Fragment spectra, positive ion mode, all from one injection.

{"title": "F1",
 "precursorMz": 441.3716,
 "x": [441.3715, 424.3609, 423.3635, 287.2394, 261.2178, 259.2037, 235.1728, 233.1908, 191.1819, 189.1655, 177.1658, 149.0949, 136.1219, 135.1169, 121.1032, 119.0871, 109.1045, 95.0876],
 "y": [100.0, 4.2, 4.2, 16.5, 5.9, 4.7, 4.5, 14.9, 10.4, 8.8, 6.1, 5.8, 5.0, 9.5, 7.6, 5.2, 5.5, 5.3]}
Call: Composition C30H49O2+; not identified further. This scan alone may not settle the call. Retention time: 8.2 min.

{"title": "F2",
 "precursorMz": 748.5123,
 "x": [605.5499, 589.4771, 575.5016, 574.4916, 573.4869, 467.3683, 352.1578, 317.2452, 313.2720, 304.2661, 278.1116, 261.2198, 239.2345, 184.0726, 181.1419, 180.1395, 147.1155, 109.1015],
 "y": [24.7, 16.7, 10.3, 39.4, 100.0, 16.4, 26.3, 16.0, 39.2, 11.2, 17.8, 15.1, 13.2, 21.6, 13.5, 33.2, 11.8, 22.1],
 "ann": ["", "C37H66O3P+", "C37H67O4+", "", "C37H65O4+", "C28H52O3P+", "", "", "", "", "", "", "", "C9H12O4+•", "", "C11H18NO+", "", "C8H13+"]}
Call: Tentative composition C39H75NO10P+. Retention time: 8.2 min.

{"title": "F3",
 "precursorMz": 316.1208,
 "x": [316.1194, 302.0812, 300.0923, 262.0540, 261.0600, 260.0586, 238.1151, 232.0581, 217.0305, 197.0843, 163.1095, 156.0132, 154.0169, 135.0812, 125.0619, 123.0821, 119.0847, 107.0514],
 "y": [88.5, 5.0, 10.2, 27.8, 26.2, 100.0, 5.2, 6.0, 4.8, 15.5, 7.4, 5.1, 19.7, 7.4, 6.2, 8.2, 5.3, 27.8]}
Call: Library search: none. No formula scored well. Neutral losses: C4H8 to 260.0586. Low-mass fragments fit 135.0812 C9H11O+. Retention time: 8.2 min.

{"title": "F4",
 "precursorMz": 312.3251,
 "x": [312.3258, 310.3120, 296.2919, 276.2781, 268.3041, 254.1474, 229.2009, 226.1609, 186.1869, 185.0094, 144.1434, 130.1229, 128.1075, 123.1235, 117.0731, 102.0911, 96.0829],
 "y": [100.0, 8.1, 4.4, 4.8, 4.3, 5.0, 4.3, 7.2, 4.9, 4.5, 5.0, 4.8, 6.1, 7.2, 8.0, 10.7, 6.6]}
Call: Tentative composition C20H42NO+. Retention time: 8.4 min.

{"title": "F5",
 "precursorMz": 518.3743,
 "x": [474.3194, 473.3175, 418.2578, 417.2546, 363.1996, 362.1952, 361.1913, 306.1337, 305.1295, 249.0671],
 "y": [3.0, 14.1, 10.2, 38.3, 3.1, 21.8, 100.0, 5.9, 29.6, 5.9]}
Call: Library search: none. Tentative formulas, best first: C31H53NO3P+ (score 0.14, explains 68%). Neutral losses: C2H7N to 473.3175. Retention time: 8.4 min.

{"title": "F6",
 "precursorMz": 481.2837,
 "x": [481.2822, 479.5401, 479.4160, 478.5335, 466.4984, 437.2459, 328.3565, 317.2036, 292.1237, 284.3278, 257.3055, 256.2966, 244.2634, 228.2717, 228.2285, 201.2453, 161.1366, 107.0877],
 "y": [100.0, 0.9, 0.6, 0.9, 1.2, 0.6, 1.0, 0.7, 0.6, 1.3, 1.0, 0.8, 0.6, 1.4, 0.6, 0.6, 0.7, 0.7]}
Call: Composition C28H43NaO3P+; not identified further. Another ion of the same compound would help confirm this. Retention time: 8.5 min.

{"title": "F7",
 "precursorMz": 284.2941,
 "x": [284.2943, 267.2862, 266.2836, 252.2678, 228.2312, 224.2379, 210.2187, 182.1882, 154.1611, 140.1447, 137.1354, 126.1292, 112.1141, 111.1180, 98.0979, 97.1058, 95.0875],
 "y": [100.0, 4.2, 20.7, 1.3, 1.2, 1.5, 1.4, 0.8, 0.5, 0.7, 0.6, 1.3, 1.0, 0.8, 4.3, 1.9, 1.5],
 "ann": ["C18H38NO+ precursor", "", "C18H36N+ (loss of H2O)", "C17H34N+ (loss of CH4O)", "", "C15H30N+ (loss of C3H8O)", "", "", "", "", "", "", "", "", "", "", ""]}
Call: Tentative composition C18H38NO+. This scan alone may not settle the call. Retention time: 8.5 min.

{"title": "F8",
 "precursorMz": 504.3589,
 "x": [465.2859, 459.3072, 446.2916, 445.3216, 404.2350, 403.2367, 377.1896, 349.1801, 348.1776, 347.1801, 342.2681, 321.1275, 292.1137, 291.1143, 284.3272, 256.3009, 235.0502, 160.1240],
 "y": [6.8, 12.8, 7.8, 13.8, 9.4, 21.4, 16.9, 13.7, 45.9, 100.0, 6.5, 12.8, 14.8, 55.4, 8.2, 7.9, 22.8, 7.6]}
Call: Tentative composition C30H51NO3P+. This scan alone may not settle the call. Retention time: 8.5 min.

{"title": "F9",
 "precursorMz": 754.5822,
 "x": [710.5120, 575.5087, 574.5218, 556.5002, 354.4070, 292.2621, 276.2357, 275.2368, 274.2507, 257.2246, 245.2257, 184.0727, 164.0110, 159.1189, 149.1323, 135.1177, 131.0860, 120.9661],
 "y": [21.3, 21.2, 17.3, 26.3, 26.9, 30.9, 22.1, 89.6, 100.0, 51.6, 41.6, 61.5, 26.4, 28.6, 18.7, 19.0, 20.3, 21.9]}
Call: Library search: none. No formula scored well. Neutral losses: C6H12O6 to 574.5218. Low-mass fragments fit 149.1323 C11H17+, 135.1177 C10H15+, 131.0860 C10H11+. Retention time: 8.5 min.

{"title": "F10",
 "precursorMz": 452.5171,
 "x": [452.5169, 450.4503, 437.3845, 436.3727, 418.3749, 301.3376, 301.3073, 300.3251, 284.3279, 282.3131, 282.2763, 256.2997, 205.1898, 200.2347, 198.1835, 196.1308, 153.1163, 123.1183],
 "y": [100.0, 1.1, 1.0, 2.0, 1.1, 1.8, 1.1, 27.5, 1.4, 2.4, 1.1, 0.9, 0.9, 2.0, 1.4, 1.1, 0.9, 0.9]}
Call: Tentative composition C31H66N+. This scan alone may not settle the call. Retention time: 8.6 min.

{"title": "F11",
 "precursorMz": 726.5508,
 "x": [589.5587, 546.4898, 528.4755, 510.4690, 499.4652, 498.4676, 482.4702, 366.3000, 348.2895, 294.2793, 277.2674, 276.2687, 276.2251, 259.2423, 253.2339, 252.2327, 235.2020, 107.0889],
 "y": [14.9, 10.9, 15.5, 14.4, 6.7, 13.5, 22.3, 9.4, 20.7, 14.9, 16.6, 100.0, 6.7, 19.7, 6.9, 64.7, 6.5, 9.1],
 "ann": ["C39H73O3+", "C35H64NO3+", "", "", "", "C34H60NO+", "", "C22H40NO3+", "C22H38NO2+", "C19H36NO+", "", "C19H34N+", "", "C19H31+", "", "C16H30NO+", "", ""]}
Call: Likely the lipid HexCer 35:3;O3 (C41H75NO9, [M+H]+). Retention time: 8.6 min.

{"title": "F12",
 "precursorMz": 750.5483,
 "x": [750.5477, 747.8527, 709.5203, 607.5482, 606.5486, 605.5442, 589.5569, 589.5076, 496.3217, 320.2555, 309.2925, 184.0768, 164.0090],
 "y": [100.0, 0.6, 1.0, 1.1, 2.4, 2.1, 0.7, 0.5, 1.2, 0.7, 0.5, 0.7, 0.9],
 "ann": ["C41H77NNaO9+ precursor", "", "C39H74NaO9+ (loss of C2H3N)", "", "C38H72NO4+", "", "", "", "", "C18H35NNaO2+", "", "C12H10NO+", "C6H5NaO4+•"]}
Call: A weak lead: HexCer 35:2;O3, C41H77NO9, [M+Na]+. Retention time: 8.8 min.

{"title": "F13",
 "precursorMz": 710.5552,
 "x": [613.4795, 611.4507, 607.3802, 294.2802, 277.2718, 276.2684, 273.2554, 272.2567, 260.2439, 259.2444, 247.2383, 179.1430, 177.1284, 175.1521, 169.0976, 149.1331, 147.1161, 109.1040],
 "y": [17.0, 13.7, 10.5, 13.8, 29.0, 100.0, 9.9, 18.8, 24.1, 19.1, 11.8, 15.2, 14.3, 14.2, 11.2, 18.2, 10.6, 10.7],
 "ann": ["", "C35H63O8+ (loss of C6H13N)", "", "C19H36NO+", "", "C19H34N+", "", "", "", "", "", "C12H19O+", "C12H17O+", "", "", "C11H17+", "C11H15+", ""]}
Call: Likely the lipid HexCer 35:3;O2 (C41H75NO8, [M+H]+). Retention time: 8.8 min.

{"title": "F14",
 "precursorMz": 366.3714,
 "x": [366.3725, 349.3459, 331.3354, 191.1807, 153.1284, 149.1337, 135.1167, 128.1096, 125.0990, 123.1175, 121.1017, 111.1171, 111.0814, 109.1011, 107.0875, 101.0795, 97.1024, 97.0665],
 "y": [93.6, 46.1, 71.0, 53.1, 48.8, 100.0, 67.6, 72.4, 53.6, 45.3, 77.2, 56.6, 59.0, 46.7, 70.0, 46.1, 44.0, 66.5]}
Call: A weak lead: FA 24:1 amide, C24H47NO, [M+H]+. Retention time: 8.9 min.

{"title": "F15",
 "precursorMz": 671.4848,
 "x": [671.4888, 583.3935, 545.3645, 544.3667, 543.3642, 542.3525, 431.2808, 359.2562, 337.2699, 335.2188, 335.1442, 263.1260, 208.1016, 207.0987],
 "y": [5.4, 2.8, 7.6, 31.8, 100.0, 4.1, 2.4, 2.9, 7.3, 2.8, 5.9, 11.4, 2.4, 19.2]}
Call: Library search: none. No formula scored well. Retention time: 8.9 min.

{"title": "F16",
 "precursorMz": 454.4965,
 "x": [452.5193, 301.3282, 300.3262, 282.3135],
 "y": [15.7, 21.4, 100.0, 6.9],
 "ann": ["", "", "C19H42NO+", ""]}
Call: Tentative composition C30H64NO+. Retention time: 8.9 min.

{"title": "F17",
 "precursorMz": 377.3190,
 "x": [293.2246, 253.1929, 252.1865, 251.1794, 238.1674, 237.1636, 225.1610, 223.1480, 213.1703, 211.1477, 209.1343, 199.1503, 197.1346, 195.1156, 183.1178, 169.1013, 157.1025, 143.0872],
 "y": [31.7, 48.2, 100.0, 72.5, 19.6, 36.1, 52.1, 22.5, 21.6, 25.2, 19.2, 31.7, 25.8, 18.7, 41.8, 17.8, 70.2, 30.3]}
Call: Tentative composition C28H41+. This scan alone may not settle the call. Retention time: 9.0 min.

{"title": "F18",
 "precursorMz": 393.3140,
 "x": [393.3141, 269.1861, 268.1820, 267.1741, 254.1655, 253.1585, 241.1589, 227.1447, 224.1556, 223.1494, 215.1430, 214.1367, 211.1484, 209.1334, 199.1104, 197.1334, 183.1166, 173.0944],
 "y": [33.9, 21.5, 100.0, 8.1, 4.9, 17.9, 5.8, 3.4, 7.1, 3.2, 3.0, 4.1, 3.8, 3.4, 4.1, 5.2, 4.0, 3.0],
 "ann": ["C28H41O+ precursor", "", "C19H24O+•", "C19H23O+", "", "C18H21O+", "C17H21O+", "", "", "", "", "", "", "", "", "C15H17+", "C14H15+", ""]}
Call: Tentative composition C28H41O+. This scan alone may not settle the call. Retention time: 9.0 min.
Possible structures (probability): 1alpha,25-dihydroxyvitamin D2, C=C1C(=CC=C2CCCC3(C)C2CCC3C(C)C=CC(C)C(C)(C)O)CC(O)CC1O as [M+H-2H2O]+ (0.14) | ergosta-7,9(11),22-trien-3beta,5beta,6beta-triol, CC(C)C(C)C=CC(C)C1CCC2C3=CC(O)C4(O)CC(O)CCC4(C)C3=CCC21C as [M+H-2H2O]+ (0.04) | C=C(C=CC(C)C1CCC2C3=CC=C4CCCCC4(C)C3CCC21C)C(C)C=O as [M+H]+ (0.03) | none of these (0.79)

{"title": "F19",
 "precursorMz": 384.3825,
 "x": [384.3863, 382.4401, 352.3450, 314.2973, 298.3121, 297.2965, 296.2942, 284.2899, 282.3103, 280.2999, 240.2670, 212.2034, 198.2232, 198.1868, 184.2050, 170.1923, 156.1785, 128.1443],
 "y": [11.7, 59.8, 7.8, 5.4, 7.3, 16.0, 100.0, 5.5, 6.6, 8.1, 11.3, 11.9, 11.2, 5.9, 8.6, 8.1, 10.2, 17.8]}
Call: Composition C24H50NO2+; not identified further. This scan alone may not settle the call. Retention time: 9.0 min.

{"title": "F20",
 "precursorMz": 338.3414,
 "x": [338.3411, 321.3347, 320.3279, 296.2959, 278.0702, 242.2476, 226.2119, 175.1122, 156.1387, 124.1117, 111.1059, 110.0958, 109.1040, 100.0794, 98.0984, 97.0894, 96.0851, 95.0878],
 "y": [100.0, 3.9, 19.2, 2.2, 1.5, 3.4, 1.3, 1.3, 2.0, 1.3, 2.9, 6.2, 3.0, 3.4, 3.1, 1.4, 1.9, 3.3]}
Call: Tentative composition C22H44NO+. Retention time: 9.1 min.

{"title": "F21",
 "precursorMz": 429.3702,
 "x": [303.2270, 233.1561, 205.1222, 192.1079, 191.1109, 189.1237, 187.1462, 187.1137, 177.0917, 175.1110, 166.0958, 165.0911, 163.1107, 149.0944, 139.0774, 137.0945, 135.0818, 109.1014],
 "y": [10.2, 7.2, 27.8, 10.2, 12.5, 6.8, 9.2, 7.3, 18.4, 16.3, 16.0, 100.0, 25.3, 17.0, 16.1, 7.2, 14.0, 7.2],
 "ann": ["", "", "C13H17O2+", "", "", "", "", "", "C11H13O2+", "", "", "C10H13O2+", "", "", "", "", "", "C8H13+"]}
Call: Tentative composition C29H49O2+. Retention time: 9.1 min.

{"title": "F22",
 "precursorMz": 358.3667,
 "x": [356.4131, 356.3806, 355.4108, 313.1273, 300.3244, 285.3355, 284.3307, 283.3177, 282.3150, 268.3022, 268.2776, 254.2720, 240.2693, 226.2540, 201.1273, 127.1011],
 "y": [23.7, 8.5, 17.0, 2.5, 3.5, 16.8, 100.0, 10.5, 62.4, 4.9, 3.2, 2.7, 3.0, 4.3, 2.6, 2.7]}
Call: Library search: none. Tentative formulas, best first: C22H48NO2+ (score 0.43, explains 44%). Retention time: 9.1 min.

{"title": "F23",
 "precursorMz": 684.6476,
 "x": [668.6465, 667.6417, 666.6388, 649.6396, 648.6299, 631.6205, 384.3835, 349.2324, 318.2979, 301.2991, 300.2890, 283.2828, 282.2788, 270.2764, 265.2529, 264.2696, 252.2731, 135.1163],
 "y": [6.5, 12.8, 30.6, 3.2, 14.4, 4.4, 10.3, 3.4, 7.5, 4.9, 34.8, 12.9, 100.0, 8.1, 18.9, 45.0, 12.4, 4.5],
 "ann": ["", "", "C42H84NO4+ (loss of H2O)", "", "C42H82NO3+ (loss of 2 H2O)", "", "C24H50NO2+", "", "", "", "C18H38NO2+", "", "C18H36NO+", "", "C18H33O+", "C18H34N+", "", "C10H15+"]}
Call: A weak lead: Cer 42:0;O4, C42H85NO5, [M+H]+. Retention time: 9.1 min.

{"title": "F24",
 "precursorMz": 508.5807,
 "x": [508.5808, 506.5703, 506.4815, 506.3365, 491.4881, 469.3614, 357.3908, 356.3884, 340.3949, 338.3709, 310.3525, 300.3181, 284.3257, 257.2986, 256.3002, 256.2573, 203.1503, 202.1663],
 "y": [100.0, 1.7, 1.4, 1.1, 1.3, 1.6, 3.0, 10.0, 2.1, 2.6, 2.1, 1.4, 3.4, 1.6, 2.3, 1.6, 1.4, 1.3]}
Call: Tentative composition C35H74N+. Retention time: 9.2 min.

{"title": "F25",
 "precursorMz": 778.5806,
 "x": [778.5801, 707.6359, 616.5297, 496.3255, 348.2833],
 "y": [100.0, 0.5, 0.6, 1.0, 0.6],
 "ann": ["C43H81NNaO9+ precursor", "", "C37H71NNaO4+", "", "C26H36+•"]}
Call: Tentative composition C43H81NNaO9+. Retention time: 9.3 min.

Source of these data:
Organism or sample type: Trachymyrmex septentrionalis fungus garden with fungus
MS platform: maXis
Extract: dichloromethane-methanol 2:1
Material: fungus garden
Method: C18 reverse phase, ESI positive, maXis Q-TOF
Strain: JKS1884
Title: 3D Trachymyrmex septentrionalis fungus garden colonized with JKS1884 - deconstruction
